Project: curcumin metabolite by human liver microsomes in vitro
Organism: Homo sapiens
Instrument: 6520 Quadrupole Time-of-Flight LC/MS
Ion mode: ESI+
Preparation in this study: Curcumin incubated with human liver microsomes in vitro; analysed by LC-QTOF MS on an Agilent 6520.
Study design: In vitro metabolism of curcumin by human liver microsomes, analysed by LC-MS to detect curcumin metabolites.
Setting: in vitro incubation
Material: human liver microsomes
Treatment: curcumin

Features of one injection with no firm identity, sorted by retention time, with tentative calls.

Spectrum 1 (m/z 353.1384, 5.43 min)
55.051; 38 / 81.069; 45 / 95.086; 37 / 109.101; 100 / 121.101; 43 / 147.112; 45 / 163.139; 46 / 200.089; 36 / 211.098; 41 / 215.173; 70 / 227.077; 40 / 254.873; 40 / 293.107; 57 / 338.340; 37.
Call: Low-mass fragments fit 147.112 C6H15N2O2+, 121.101 C9H13+, 109.101 C8H13+, 95.086 C7H11+, 81.069 C6H9+. Formula: undetermined. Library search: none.

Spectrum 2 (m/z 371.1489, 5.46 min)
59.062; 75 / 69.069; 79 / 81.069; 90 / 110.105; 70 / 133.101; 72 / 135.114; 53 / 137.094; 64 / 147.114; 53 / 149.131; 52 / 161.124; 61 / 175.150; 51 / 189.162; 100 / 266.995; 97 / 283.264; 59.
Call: Tentative composition C21H23O6+. Some main peaks are unassigned, so the spectrum may be mixed.

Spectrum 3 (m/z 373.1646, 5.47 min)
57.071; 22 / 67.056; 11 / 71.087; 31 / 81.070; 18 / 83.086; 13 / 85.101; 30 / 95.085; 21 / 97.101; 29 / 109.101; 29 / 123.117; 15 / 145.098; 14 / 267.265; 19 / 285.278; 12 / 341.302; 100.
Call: Low-mass fragments fit 123.117 C9H15+, 109.101 C8H13+, 97.101 C7H13+, 95.085 C7H11+, 85.101 C6H13+, 81.070 C6H9+, 57.071 C4H9+. Formula: undetermined. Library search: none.

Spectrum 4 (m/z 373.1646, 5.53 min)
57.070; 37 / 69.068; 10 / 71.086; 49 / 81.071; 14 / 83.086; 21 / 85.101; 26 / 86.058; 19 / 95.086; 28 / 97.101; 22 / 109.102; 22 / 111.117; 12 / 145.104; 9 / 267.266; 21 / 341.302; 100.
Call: Low-mass fragments fit 111.117 C8H15+, 97.101 C7H13+, 95.086 C7H11+, 85.101 C6H13+, 83.086 C6H11+, 71.086 C5H11+, 57.070 C4H9+. Formula: undetermined. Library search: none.

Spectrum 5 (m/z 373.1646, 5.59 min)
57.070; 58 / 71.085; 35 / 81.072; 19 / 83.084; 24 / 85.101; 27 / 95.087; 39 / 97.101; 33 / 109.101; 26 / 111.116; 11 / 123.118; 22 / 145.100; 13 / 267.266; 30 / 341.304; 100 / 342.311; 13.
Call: Low-mass fragments fit 111.116 C8H15+, 109.101 C8H13+, 97.101 C7H13+, 85.101 C6H13+, 83.084 C6H11+, 71.085 C5H11+, 57.070 C4H9+. Formula: undetermined. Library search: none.

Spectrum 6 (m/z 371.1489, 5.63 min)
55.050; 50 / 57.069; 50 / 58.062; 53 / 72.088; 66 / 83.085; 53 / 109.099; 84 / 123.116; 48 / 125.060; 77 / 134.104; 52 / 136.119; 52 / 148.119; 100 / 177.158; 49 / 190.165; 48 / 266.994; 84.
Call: Tentative composition C21H23O6+. Some main peaks are unassigned, so the spectrum may be mixed.

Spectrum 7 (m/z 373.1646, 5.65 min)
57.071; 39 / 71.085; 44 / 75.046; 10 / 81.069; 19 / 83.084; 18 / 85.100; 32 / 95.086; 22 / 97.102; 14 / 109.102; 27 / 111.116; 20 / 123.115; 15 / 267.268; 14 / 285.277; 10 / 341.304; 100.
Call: Low-mass fragments fit 111.116 C8H15+, 109.102 C8H13+, 95.086 C7H11+, 83.084 C6H11+, 71.085 C5H11+. Formula: undetermined. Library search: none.

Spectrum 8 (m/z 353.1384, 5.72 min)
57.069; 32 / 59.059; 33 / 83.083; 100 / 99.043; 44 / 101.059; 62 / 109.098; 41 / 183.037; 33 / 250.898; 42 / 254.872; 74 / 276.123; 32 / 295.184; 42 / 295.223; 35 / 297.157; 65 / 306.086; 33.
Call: Tentative composition C21H21O5+. Some main peaks are unassigned, so the spectrum may be mixed.

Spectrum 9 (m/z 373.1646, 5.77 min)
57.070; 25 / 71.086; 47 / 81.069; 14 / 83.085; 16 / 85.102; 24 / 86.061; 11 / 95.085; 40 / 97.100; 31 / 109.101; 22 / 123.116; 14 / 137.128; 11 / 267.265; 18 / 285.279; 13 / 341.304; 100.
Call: Low-mass fragments fit 123.116 C9H15+, 109.101 C8H13+, 97.100 C7H13+, 95.085 C7H11+, 86.061 C4H8NO+, 85.102 C6H13+, 83.085 C6H11+, 81.069 C6H9+, 71.086 C5H11+, 57.070 C4H9+. Formula: undetermined. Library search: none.

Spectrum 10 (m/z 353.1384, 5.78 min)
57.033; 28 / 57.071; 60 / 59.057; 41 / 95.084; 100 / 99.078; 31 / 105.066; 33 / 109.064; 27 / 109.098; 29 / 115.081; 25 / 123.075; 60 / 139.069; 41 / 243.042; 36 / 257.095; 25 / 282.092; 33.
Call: Low-mass fragments fit 57.033 C3H5O+. Formula: undetermined. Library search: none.

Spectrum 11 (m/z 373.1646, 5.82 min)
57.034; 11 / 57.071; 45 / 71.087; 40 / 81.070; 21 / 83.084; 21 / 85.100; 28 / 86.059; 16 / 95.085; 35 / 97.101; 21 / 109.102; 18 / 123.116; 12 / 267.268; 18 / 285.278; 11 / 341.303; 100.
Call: Low-mass fragments fit 123.116 C9H15+, 97.101 C7H13+, 95.085 C7H11+, 86.059 C4H8NO+, 85.100 C6H13+, 81.070 C6H9+, 57.071 C4H9+, 57.034 C3H5O+. Formula: undetermined. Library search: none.

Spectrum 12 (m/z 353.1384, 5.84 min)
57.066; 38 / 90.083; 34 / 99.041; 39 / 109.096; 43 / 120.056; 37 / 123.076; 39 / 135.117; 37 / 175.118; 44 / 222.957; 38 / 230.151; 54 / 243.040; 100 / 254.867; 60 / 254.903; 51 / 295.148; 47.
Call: Low-mass fragments fit 135.117 C10H15+. Formula: undetermined. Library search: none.

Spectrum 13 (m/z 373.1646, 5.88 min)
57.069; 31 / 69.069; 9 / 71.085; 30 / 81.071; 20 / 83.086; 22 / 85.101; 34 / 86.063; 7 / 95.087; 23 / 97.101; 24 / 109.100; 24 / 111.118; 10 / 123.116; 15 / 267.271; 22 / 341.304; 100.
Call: Low-mass fragments fit 123.116 C9H15+, 97.101 C7H13+, 85.101 C6H13+, 83.086 C6H11+, 81.071 C6H9+, 71.085 C5H11+, 69.069 C5H9+, 57.069 C4H9+. Formula: undetermined. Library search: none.

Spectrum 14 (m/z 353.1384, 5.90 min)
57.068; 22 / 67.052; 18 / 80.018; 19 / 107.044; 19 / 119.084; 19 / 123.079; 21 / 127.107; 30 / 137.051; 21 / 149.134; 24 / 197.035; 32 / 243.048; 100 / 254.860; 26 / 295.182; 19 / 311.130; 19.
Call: Formula: undetermined. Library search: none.

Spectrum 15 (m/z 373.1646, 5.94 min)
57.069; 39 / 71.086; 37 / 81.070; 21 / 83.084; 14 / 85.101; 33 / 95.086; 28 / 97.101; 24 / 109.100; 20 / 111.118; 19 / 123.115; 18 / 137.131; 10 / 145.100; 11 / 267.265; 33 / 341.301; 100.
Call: Low-mass fragments fit 109.100 C8H13+, 97.101 C7H13+, 85.101 C6H13+, 81.070 C6H9+, 71.086 C5H11+, 57.069 C4H9+. Formula: undetermined. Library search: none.
